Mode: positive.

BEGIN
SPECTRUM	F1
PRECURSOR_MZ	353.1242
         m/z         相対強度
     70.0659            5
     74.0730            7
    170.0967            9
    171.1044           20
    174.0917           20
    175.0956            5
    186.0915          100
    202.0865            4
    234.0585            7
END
Fragments with one fitting formula: 70.0659 C4H8N+. No confident formula. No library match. Observed at 1025 s.

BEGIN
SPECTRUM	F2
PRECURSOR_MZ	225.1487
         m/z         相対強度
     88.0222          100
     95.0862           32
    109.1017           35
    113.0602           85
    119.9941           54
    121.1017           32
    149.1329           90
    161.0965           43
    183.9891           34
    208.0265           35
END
Fragments: 161.0965 C11H13O+, 149.1329 C11H17+, 113.0602 C6H9O2+. C13H21O3+; most likely C13H20O3 as [M+H]+. No structure assigned. Estimated probability 1.00. Observed at 1026 s.
Candidates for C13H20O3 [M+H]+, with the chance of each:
Furfuryl octanoate, CCCCCCCC(=O)OCc1ccco1, p=0.16
none of these, p=0.84

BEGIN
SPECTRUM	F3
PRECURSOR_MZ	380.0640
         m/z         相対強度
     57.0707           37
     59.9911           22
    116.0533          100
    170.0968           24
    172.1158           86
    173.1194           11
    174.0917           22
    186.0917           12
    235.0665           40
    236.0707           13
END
Fragments with one fitting formula: 57.0707 C4H9+. Ranked ion formulas (unconfirmed): C17H18NO5S2+ 0.14. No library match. Observed at 1024 s.

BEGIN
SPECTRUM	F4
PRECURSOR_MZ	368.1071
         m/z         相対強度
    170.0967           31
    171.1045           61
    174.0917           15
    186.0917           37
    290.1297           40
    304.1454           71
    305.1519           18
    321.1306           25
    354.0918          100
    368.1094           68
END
Ranked ion formulas (unconfirmed): C19H18N3O3S+ 0.62. The first would be C19H17N3O3S as [M+H]+. If C19H18N3O3S+: fragments: 354.0918 C18H16N3O3S+, 304.1454 C19H18N3O+, 290.1297 C18H16N3O+, 186.0917 C12H12NO+. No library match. Observed at 1024 s.

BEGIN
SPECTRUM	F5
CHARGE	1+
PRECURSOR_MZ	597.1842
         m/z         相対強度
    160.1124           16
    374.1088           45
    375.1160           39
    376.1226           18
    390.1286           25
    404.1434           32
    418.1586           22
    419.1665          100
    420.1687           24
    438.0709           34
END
Fragments with one fitting formula: 160.1124 C11H14N+. No confident formula. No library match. Observed at 1025 s.

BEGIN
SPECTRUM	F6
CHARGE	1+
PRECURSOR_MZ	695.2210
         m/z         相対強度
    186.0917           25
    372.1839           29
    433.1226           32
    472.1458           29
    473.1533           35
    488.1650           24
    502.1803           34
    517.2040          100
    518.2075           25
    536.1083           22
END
No confident formula. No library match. Observed at 1025 s.

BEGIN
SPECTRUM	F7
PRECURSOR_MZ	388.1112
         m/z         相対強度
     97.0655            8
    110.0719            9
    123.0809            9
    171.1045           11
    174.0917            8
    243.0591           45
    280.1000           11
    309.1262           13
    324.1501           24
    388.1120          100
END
Fragments with one fitting formula: 123.0809 C8H11O+, 110.0719 C5H8N3+, 97.0655 C6H9O+. Possible markers: 110.0719 (histidine immonium). Ranked ion formulas (unconfirmed): C14H22N5O4S2+ 0.16. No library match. Observed at 1023 s.

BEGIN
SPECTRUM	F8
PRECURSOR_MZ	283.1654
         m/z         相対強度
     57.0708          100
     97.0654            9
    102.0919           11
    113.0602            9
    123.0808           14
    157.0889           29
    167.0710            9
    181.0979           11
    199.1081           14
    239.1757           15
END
Precursor loses CO2 to 239.1757. Ranked ion formulas (unconfirmed): C14H23N2O4+ 0.66. The first would be C14H22N2O4 as [M+H]+. If C14H23N2O4+: main product ions: 239.1757 C13H23N2O2+, 199.1081 C9H15N2O3+, 181.0979 C9H13N2O2+, 123.0808 C8H11O+, 102.0919 C5H12NO+, 57.0708 C4H9+. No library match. Observed at 1023 s.

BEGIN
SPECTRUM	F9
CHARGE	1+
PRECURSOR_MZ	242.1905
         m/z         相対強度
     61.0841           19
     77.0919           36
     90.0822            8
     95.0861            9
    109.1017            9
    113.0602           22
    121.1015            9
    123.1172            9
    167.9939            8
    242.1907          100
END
Fragments with one fitting formula: 123.1172 C9H15+, 121.1015 C9H13+, 109.1017 C8H13+, 95.0861 C7H11+. No confident formula. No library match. Observed at 1024 s.

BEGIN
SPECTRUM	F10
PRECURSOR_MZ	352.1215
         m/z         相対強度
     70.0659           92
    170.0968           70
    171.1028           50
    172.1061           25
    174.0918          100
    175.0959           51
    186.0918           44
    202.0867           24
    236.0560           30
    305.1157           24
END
Fragments with one fitting formula: 70.0659 C4H8N+. Possible markers: 70.0659 (proline immonium). No confident formula. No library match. Observed at 1023 s.

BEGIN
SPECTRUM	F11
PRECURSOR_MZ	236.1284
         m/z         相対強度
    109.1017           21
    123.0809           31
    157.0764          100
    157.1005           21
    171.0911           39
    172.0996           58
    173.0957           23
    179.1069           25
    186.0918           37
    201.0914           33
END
Precursor loses H2O + NH3 to 201.0914. Assigned ions: 201.0914 C13H13O2+, 186.0918 C12H12NO+, 123.0809 C8H11O+. Ion formula probably C13H18NO3+. Observed at 1025 s.

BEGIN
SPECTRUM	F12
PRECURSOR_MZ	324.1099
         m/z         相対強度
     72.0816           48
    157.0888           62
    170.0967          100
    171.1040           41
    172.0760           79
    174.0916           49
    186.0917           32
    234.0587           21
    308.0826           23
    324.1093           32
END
Fragments with one fitting formula: 72.0816 C4H10N+. No confident formula. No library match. Observed at 1023 s.

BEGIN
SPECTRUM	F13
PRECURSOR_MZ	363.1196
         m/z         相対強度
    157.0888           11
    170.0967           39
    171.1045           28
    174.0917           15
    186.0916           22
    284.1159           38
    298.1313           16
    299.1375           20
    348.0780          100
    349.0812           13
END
Ion formula probably C17H20N3O4S+. The selected precursor is its M+1 isotope peak. Estimated probability 0.70. Observed at 1023 s.

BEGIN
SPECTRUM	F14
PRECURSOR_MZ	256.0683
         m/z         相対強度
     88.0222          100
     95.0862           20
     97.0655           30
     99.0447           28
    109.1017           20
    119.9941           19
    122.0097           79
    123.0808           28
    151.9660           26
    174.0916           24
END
Fragments with one fitting formula: 99.0447 C5H7O2+, 97.0655 C6H9O+. No confident formula. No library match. Observed at 1025 s.

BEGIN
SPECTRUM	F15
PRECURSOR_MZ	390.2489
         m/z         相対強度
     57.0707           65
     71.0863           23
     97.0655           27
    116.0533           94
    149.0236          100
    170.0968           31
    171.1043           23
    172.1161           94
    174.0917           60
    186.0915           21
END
Fragments with one fitting formula: 97.0655 C6H9O+, 71.0863 C5H11+, 57.0707 C4H9+. No confident formula. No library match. Observed at 1026 s.

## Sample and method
Source given for the study: environmental samples
Study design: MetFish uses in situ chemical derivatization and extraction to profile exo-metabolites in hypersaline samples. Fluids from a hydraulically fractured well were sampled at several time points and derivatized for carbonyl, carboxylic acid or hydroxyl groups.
Method: amino acid targeted analysis
Material: fracking fluid
Project: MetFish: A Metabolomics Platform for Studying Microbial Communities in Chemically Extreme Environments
